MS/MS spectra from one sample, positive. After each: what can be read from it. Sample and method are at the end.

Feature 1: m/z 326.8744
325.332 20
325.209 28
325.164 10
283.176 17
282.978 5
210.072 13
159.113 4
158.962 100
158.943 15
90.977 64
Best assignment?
Likely inorganic or metal-containing ion. This scan alone may not settle the call. Confidence 0.73. Retention time: 9.8 min.

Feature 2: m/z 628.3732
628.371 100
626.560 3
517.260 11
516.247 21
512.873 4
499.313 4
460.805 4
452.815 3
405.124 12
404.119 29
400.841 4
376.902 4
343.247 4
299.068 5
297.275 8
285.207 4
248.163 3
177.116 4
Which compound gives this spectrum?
Best ion formula, uncertain: C38H50N3O5+. Retention time: 9.9 min.

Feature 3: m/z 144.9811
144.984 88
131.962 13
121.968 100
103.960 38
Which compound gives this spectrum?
Likely inorganic or metal-containing ion. Confidence 0.80. Retention time: 9.9 min.

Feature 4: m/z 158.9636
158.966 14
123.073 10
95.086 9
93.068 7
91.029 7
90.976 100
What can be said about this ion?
Likely salt cluster ion: C2H2O4Na3+. This scan alone may not settle the call. Confidence 0.94. Retention time: 9.9 min.

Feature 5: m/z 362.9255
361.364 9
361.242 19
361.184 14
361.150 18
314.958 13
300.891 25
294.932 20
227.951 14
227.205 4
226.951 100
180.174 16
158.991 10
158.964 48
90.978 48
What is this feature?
Likely inorganic or metal-containing ion. Confidence 0.80. Retention time: 9.9 min.

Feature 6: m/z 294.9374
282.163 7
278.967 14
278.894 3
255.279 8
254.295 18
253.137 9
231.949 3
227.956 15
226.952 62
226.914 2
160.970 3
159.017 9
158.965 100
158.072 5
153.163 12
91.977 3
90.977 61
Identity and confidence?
Likely salt cluster ion: C4H4O8Na5+. This scan alone may not settle the call. Confidence 0.94. Retention time: 9.9 min.

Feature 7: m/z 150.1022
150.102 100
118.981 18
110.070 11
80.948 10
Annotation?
Best ion formula, uncertain: C8H12N3+. Retention time: 9.9 min.

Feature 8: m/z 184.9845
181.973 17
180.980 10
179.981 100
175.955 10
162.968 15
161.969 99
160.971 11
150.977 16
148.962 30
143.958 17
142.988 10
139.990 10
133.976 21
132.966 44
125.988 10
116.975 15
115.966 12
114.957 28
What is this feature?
Likely inorganic or metal-containing ion. This scan alone may not settle the call. Confidence 0.78. Retention time: 10.0 min.

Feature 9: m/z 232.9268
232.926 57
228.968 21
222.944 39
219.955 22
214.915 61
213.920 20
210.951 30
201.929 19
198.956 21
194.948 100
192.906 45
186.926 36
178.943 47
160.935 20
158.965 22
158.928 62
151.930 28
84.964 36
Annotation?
Best ion formula, uncertain: C4H3NaO6PS+. This ion alone may not settle the call. Much of the strong signal is not assigned to this ion. Retention time: 10.0 min.

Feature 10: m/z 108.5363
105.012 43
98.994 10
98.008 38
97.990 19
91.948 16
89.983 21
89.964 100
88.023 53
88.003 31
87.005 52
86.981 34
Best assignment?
Likely inorganic or metal-containing ion. This scan alone may not settle the call. Confidence 0.70. Retention time: 10.0 min.

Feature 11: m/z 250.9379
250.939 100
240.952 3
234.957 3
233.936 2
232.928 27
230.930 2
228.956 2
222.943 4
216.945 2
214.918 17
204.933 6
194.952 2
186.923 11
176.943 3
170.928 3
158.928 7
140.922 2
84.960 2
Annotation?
Likely inorganic or metal-containing ion. Confidence 0.80. Retention time: 10.0 min.

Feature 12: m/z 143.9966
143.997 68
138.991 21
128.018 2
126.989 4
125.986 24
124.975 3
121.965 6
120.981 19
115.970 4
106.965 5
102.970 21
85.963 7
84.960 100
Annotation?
Likely inorganic or metal-containing ion. Confidence 0.80. Retention time: 10.0 min.

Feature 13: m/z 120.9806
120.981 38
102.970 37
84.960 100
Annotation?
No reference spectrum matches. Formula: undetermined. Losses from the precursor: H2O to 102.970, 2 H2O to 84.960. Retention time: 10.0 min.

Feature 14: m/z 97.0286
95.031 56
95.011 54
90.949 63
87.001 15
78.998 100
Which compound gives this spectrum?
Best ion formula, uncertain: C5H5O2+. Retention time: 10.0 min.

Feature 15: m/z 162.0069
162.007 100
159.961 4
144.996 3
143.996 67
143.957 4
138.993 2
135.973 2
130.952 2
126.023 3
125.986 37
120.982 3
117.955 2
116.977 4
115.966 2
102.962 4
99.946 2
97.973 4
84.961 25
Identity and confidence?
Likely inorganic or metal-containing ion. Confidence 0.80. Retention time: 10.0 min.

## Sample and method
Sample origin: Homo sapiens
Instrument: maXis
Sample metadata: material: facial skin swab; method: C18 reverse phase, ESI positive, maXis; extract: ethanol-water 1:1; clinical group: healthy
Title: Shiseido skin samples
Accession: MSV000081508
